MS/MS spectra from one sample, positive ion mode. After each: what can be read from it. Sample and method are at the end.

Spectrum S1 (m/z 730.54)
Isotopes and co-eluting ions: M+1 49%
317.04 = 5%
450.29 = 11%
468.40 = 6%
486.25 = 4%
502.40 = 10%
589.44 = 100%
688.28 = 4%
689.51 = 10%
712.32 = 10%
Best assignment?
Ion formula probably C40H77NO8P+. This scan alone may not settle the call. Eluted at 45.7 min. Energy setting: 35.

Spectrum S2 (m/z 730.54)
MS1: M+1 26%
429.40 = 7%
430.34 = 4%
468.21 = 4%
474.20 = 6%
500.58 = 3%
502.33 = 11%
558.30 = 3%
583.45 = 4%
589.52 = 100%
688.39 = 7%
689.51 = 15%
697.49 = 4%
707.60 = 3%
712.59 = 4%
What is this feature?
Ion formula probably C40H77NO8P+. Likely class: Glycerophospholipids. (p = 0.74). Eluted at 45.8 min. Energy setting: 35.

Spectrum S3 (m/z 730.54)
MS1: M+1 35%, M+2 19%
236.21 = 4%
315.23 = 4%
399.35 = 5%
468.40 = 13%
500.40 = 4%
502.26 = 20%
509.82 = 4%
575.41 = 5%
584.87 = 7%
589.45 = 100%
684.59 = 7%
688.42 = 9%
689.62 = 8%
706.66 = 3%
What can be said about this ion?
Ion formula probably C40H77NO8P+. Eluted at 45.9 min. Energy setting: 35.

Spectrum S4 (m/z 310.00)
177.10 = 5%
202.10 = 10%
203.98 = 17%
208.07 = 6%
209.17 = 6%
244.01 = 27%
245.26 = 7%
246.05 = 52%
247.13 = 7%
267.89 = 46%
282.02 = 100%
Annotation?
Reads as inorganic or metal-containing ion. This scan alone may not settle the call. (p = 0.78). Eluted at 55.0 min. Energy setting: 35.

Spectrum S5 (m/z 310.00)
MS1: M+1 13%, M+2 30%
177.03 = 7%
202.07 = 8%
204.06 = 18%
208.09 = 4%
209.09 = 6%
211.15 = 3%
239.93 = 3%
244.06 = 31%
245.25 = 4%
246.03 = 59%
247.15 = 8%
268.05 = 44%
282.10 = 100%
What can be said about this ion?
Reads as inorganic or metal-containing ion. This scan alone may not settle the call. (p = 0.78). Eluted at 55.1 min. Energy setting: 35.

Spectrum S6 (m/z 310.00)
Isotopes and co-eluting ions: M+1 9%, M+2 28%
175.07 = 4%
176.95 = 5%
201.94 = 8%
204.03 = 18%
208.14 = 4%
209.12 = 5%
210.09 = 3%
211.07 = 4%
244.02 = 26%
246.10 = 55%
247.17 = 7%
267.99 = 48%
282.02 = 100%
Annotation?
Reads as inorganic or metal-containing ion. This scan alone may not settle the call. (p = 0.78). Eluted at 55.1 min. Energy setting: 35.

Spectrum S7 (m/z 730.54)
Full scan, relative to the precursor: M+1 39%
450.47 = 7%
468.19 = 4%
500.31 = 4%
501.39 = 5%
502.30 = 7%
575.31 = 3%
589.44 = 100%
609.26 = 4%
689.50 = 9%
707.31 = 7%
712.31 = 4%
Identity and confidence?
Ion formula probably C40H77NO8P+. Eluted at 45.6 min. Energy setting: 35.

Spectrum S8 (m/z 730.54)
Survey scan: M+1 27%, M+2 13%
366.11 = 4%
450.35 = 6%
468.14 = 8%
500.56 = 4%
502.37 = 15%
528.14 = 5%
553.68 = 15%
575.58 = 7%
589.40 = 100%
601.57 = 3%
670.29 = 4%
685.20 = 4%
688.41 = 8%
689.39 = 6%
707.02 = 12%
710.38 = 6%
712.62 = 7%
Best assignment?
Ion formula probably C40H77NO8P+. This scan alone may not settle the call. Eluted at 45.9 min. Energy setting: 35.

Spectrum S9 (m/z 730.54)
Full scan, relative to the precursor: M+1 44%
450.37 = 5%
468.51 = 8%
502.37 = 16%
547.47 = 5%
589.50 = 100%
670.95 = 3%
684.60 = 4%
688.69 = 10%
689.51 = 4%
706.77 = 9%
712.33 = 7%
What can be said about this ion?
Ion formula probably C40H77NO8P+. This scan alone may not settle the call. Eluted at 45.5 min. Energy setting: 35.

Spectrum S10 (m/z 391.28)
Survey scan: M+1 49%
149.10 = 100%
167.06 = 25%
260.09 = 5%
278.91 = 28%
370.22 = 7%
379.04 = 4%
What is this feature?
Reads as siloxane background ion. This scan alone may not settle the call. (p = 0.93). Eluted at 50.3 min. Energy setting: 35.

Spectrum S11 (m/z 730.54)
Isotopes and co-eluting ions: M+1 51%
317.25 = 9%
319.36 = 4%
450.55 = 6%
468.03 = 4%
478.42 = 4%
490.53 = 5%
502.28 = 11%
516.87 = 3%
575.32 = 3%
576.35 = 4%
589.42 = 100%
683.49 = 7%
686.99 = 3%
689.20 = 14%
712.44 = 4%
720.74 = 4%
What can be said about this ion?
Ion formula probably C40H77NO8P+. This scan alone may not settle the call. (p = 0.72). Eluted at 46.0 min. Energy setting: 35.

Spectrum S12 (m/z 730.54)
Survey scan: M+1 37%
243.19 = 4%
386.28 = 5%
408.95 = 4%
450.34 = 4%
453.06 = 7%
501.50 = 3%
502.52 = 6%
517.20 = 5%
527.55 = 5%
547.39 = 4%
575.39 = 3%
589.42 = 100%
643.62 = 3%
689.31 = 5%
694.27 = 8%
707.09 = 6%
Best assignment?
Ion formula probably C40H77NO8P+. This scan alone may not settle the call. (p = 0.72). Eluted at 45.9 min. Energy setting: 35.

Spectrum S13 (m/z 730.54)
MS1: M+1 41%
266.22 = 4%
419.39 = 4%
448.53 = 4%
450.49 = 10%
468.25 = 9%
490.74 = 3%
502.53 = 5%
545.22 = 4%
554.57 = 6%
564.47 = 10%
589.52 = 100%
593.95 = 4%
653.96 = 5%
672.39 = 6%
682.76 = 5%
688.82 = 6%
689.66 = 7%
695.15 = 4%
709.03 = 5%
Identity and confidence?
Ion formula probably C40H77NO8P+. (p = 0.74). Eluted at 45.6 min. Energy setting: 35.

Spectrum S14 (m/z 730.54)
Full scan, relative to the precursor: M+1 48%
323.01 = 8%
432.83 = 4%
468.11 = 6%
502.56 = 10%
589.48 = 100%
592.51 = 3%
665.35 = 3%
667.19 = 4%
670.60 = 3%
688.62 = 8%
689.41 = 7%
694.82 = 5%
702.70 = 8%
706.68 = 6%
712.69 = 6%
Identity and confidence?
Ion formula probably C40H77NO8P+. This scan alone may not settle the call. (p = 0.72). Eluted at 45.7 min. Energy setting: 35.

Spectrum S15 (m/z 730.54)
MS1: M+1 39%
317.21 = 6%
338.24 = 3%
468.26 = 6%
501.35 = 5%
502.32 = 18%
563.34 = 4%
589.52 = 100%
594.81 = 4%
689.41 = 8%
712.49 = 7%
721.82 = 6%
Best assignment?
C40H77NO8P+; most likely C40H76NO8P as [M+H]+. No structure assigned. Likely class: Glycerophospholipids. (p = 0.74). Eluted at 45.6 min. Energy setting: 35.

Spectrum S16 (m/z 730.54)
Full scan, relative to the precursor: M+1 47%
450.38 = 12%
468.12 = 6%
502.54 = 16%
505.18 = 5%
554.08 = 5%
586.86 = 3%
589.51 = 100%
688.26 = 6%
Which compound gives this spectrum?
Ion formula probably C40H77NO8P+. This scan alone may not settle the call. Eluted at 45.6 min. Energy setting: 35.

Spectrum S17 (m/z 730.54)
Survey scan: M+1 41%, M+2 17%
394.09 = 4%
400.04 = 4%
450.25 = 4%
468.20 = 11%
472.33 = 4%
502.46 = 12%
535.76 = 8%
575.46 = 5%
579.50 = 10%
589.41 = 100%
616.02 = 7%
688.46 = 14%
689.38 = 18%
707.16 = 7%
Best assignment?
Ion formula probably C40H77NO8P+. Eluted at 45.8 min. Energy setting: 35.

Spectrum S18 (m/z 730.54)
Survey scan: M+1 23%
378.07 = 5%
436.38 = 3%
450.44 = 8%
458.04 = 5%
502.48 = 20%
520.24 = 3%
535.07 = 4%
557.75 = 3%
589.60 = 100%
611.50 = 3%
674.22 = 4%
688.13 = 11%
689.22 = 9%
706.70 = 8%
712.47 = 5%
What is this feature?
Ion formula probably C40H77NO8P+. This scan alone may not settle the call. Eluted at 46.0 min. Energy setting: 35.

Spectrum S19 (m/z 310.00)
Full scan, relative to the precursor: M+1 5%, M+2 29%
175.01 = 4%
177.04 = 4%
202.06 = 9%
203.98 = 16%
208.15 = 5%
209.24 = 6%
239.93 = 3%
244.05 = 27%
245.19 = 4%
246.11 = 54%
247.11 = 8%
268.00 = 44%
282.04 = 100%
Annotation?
Reads as inorganic or metal-containing ion. This scan alone may not settle the call. (p = 0.78). Eluted at 55.1 min. Energy setting: 35.

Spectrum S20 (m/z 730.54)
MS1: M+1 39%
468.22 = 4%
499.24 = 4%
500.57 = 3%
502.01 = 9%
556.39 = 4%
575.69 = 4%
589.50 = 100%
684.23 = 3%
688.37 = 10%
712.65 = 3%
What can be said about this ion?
Ion formula probably C40H77NO8P+. This scan alone may not settle the call. Eluted at 45.8 min. Energy setting: 35.

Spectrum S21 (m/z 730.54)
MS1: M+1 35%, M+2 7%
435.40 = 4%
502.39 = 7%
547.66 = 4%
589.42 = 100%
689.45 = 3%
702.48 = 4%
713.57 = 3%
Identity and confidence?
Ion formula probably C40H77NO8P+. This scan alone may not settle the call. Eluted at 45.5 min. Energy setting: 35.

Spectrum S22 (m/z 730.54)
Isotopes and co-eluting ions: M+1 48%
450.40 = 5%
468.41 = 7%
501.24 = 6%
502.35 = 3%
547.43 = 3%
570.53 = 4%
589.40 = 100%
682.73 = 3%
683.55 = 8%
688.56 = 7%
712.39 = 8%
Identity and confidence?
Ion formula probably C40H77NO8P+. This scan alone may not settle the call. Eluted at 45.7 min. Energy setting: 35.

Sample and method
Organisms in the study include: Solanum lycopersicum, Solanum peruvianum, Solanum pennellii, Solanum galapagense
Mass spectrometer: LTQ-FT (Thermo Fisher Scientific)
Run details: organism: Solanum peruvianum; cultivar: LA0372; tissue: fruit
Title: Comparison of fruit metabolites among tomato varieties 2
